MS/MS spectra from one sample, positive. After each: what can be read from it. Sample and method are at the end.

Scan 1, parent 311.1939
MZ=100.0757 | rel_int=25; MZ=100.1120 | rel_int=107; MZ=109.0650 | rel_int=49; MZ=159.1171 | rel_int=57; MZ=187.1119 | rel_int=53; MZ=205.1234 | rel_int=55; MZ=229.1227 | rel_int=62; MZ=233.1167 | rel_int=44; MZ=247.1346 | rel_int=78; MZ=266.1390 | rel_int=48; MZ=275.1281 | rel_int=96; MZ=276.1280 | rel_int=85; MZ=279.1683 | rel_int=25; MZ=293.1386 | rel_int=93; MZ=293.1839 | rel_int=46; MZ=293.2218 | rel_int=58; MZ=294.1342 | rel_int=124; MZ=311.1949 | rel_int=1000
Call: Precursor loses H2O to 293.1839, CH4O to 279.1683. Small ions: 109.0650 C7H9O+, 100.1120 C6H14N+, 100.0757 C5H10NO+. No formula scored well. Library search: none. Observed at 4.4 min.

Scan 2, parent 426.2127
MZ=283.1337 | rel_int=92 | annotation=C18H19O3+ loss of C3H13NO5; MZ=285.1471 | rel_int=110; MZ=299.1630 | rel_int=104 | annotation=C19H23O3+ loss of C2H9NO5; MZ=309.1482 | rel_int=180 | annotation=C20H21O3+ loss of CH11NO5; MZ=317.1393 | rel_int=204 | annotation=C18H21O5+ loss of C3H11NO3; MZ=327.1586 | rel_int=400 | annotation=C20H23O4+ loss of CH9NO4; MZ=329.1746 | rel_int=92 | annotation=C20H25O4+ loss of CH7NO4; MZ=345.1331 | rel_int=222 | annotation=C19H21O6+ loss of C2H11NO2; MZ=345.1701 | rel_int=361 | annotation=C20H25O5+ loss of CH7NO3; MZ=355.1543 | rel_int=265 | annotation=C21H23O5+ loss of H9NO3; MZ=363.1434 | rel_int=184 | annotation=C19H23O7+ loss of C2H9NO; MZ=363.1813 | rel_int=168 | annotation=C20H27O6+ loss of CH5NO2; MZ=373.1273 | rel_int=222; MZ=373.1654 | rel_int=656 | annotation=C21H25O6+ loss of 2 H2O + NH3; MZ=391.1367 | rel_int=441; MZ=391.1805 | rel_int=1000; MZ=409.1404 | rel_int=416; MZ=409.1921 | rel_int=240
Call: Ion C21H32NO8+, likely [M+NH4]+ of C21H28O8; structure open. Observed at 4.5 min.

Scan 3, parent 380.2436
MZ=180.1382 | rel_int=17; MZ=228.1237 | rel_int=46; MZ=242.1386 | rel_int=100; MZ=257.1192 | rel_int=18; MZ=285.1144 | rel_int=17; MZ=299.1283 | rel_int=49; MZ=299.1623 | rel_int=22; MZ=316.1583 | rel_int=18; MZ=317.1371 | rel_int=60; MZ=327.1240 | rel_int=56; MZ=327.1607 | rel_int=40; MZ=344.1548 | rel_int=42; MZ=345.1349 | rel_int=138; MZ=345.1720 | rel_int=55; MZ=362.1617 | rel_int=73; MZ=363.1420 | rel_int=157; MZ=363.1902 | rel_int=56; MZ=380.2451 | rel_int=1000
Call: No formula scored well. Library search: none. Observed at 4.4 min.

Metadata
Source given for the study: environmental samples
Acquired on: Q Exactive
Preparation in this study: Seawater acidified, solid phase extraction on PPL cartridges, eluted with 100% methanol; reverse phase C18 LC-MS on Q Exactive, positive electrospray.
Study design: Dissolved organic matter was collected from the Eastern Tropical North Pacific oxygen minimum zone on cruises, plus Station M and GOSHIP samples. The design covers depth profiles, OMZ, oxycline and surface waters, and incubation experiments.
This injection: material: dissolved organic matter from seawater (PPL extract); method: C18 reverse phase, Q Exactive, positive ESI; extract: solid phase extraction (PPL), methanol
Dataset: Lab ETNP 2017 and 2018
